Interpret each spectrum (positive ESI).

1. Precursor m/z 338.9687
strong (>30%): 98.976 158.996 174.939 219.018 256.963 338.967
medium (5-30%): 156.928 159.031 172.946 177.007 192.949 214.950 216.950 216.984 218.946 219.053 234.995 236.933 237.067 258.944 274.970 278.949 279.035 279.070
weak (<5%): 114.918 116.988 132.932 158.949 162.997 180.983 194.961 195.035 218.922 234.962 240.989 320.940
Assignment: Reads as inorganic or metal-containing ion. A better scan would help confirm this. It comes off at 1096 s.

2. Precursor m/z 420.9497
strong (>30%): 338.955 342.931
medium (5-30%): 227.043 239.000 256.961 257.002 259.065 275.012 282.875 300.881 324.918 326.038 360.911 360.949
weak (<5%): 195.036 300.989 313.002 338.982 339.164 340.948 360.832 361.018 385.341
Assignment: Reads as inorganic or metal-containing ion. It comes off at 837 s.

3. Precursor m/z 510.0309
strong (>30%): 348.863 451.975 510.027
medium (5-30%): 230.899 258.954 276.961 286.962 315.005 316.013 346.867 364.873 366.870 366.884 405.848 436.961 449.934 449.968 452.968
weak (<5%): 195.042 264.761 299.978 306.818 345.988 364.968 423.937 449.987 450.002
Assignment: Reads as inorganic or metal-containing ion. It comes off at 693 s.

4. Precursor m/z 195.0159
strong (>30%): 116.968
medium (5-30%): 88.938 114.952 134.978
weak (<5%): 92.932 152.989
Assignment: Reads as inorganic or metal-containing ion. It comes off at 807 s.

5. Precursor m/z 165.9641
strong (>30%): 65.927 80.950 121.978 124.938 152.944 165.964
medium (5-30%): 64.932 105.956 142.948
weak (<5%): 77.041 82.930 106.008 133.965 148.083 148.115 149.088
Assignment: Reads as inorganic or metal-containing ion. It comes off at 653 s.

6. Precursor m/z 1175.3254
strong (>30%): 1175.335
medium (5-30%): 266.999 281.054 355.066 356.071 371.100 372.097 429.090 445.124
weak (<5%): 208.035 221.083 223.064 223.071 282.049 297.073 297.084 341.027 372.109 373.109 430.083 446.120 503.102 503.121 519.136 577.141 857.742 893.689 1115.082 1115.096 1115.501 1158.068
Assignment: Reads as siloxane background ion. It comes off at 649 s.

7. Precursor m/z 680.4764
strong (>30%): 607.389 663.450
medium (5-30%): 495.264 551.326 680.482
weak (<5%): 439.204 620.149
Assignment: Likely Tris(2,4-di-tert-butylphenyl)phosphate, CC(C)(C)c1ccc(OP(=O)(Oc2ccc(C(C)(C)C)cc2C(C)(C)C)Oc2ccc(C(C)(C)C)cc2C(C)(C)C)c(C(C)(C)C)c1 or a close isomer (C42H63O4P, [M+NH4]+). Likely class: Organic phosphoric acids and derivatives. It comes off at 655 s.
Peak assignments: m/z 680.482 C42H67NO4P+ precursor | m/z 663.450 C42H64O4P+ (loss of NH3) | m/z 607.389 C38H56O4P+ (loss of C4H11N) | m/z 551.326 C34H48O4P+ | m/z 495.264 C30H40O4P+
Possible structures for C42H63O4P [M+NH4]+ (probability): Tris(2,4-di-tert-butylphenyl)phosphate, CC(C)(C)c1ccc(OP(=O)(Oc2ccc(C(C)(C)C)cc2C(C)(C)C)Oc2ccc(C(C)(C)C)cc2C(C)(C)C)c(C(C)(C)C)c1 0.36 | tris(3,5-ditert-butylphenyl) phosphate, CC(C)(C)c1cc(OP(=O)(Oc2cc(C(C)(C)C)cc(C(C)(C)C)c2)Oc2cc(C(C)(C)C)cc(C(C)(C)C)c2)cc(C(C)(C)C)c1 0.04 | other 0.60

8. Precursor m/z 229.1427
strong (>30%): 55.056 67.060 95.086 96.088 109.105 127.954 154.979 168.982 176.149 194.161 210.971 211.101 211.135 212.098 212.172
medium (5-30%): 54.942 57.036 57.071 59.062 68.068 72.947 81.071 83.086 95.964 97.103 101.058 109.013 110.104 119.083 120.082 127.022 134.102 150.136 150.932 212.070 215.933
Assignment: Neutral losses: H2O to 211.135, C6H10O4 to 83.086. Small ions: 95.086 C7H11+, 83.086 C6H11+, 81.071 C6H9+, 57.071 C4H9+. No formula scored well. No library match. It comes off at 1101 s.

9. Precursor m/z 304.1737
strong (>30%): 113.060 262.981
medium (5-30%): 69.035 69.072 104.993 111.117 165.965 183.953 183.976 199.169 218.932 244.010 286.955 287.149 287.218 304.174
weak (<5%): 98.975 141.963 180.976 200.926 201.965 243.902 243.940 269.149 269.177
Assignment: Best ion formula, uncertain: C15H22N5O2+. The call may need more than this one scan. It comes off at 705 s.
Peak assignments: m/z 304.174 C15H22N5O2+ precursor | m/z 287.149 C15H19N4O2+ (loss of NH3) | m/z 113.060 C6H9O2+ | m/z 111.117 C8H15+
Possible structures for C15H21N5O2 [M+H]+ (probability): N=C(N)NCCCC1NC(=O)C(Cc2ccccc2)NC1=O 0.48 | other 0.52

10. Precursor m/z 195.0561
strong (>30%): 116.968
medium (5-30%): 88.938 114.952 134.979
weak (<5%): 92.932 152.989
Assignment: Reads as inorganic or metal-containing ion. It comes off at 1033 s.

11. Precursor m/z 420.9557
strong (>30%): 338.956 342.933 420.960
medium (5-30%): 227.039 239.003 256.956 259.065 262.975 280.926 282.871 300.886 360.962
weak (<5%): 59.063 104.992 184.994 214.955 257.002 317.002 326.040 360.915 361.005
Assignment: Reads as inorganic or metal-containing ion. It comes off at 720 s.

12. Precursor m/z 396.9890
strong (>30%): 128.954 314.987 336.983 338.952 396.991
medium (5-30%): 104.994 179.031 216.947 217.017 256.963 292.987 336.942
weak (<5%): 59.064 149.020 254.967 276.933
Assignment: Reads as inorganic or metal-containing ion. It comes off at 714 s.

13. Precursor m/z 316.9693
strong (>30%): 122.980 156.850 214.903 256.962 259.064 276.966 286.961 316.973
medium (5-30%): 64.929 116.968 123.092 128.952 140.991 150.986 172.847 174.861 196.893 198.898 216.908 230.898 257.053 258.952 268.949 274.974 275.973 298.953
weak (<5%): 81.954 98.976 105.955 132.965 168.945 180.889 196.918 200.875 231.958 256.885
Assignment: Neutral losses: CH2O to 286.961. Ranked ion formulas (unconfirmed): C9H10BrN4O2S+ (score 0.12, explains 63%). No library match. It comes off at 867 s.

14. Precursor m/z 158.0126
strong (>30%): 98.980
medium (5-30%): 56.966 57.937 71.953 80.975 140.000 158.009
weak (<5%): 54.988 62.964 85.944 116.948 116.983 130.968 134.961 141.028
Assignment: Reads as inorganic or metal-containing ion. It comes off at 1094 s.

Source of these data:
Material: lipid standards
Run type: standard
Method: positive ion mode
Study: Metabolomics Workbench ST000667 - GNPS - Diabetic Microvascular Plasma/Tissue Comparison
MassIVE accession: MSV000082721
